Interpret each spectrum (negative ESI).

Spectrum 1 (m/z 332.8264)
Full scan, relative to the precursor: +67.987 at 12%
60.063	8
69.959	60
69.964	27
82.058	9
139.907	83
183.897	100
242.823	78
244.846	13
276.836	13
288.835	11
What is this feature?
Likely inorganic or metal-containing ion. RT = 21.7 min CE 21.5.

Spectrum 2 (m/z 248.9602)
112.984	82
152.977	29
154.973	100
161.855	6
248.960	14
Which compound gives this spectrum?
Likely inorganic or metal-containing ion. RT = 21.7 min CE 21.5.

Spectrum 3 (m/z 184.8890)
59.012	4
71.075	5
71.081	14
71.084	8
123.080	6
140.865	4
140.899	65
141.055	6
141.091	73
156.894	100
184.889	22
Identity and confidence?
Likely inorganic or metal-containing ion. This scan alone may not settle the call. The spectrum may be mixed. RT = 21.7 min CE 21.5.

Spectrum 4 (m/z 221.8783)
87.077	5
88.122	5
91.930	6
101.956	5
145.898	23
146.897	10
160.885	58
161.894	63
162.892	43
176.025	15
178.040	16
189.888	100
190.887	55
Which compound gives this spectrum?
Likely inorganic or metal-containing ion. RT = 21.7 min CE 21.5.

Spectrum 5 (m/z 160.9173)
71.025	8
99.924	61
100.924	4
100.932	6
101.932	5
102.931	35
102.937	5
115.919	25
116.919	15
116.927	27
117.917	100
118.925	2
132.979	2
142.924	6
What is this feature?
Likely inorganic or metal-containing ion. The spectrum may be mixed. RT = 21.7 min CE 21.5.

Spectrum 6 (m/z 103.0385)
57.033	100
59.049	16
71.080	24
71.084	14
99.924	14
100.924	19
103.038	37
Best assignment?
Losses from the precursor: CH2O2 to 57.033. The spectrum may be mixed. RT = 21.7 min CE 21.5.

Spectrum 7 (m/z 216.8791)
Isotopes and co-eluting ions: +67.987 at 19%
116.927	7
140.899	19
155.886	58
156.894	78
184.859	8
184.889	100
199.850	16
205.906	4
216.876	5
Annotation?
Likely inorganic or metal-containing ion. RT = 21.7 min CE 21.5.

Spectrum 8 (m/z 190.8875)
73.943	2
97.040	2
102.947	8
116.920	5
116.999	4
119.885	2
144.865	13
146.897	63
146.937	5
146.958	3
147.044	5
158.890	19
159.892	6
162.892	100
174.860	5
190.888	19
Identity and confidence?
Likely inorganic or metal-containing ion. RT = 21.7 min CE 21.5.

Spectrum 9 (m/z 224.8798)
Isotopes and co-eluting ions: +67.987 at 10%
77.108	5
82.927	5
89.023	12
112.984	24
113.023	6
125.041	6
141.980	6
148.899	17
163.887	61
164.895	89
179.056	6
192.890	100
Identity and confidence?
Likely inorganic or metal-containing ion. RT = 21.7 min CE 21.5.

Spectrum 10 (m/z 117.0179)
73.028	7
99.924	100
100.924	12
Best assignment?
Likely inorganic or metal-containing ion. The spectrum may be mixed. RT = 21.7 min CE 21.5.

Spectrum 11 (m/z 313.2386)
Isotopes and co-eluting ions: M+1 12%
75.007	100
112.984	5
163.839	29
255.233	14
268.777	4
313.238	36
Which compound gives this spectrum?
Likely formula C18H34O4 ([M-H]-, ion C18H33O4-). Much of the strong signal is not assigned to this ion. RT = 21.7 min CE 21.5.

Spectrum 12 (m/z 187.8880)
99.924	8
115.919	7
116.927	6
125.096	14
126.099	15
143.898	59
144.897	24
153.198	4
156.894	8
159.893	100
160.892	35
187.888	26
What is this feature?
Likely inorganic or metal-containing ion. RT = 21.7 min CE 21.5.

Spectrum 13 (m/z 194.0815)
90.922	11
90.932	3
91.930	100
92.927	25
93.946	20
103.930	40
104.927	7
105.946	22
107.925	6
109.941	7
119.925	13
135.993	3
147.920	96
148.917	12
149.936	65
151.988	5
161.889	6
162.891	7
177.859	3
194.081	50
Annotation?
Likely inorganic or metal-containing ion. The spectrum may be mixed. RT = 21.8 min CE 21.5.

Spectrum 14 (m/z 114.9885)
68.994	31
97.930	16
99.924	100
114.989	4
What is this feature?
Likely inorganic or metal-containing ion. This scan alone may not settle the call. The spectrum may be mixed. RT = 21.8 min CE 21.5.

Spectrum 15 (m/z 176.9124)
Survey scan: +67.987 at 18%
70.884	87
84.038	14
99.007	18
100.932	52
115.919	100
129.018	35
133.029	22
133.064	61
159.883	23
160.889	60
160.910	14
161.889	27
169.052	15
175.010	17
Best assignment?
Likely inorganic or metal-containing ion. RT = 21.8 min CE 21.5.

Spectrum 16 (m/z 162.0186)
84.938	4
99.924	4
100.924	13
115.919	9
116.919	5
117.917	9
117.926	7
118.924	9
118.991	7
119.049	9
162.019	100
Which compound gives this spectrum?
Likely inorganic or metal-containing ion. The spectrum may be mixed. RT = 21.8 min CE 21.5.

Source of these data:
Source: Solanum lycopersicum
Mass spectrometer: Thermo Q Exactive Plus Orbitrap
Study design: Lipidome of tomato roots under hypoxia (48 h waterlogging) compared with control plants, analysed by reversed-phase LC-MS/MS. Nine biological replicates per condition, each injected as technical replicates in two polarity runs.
Sample: material: roots; method: C30 reversed phase, negative mode; extract: isopropanol/chloroform/methanol lipid extraction; strain: Moneymaker; treatment: control (no waterlogging)
Study: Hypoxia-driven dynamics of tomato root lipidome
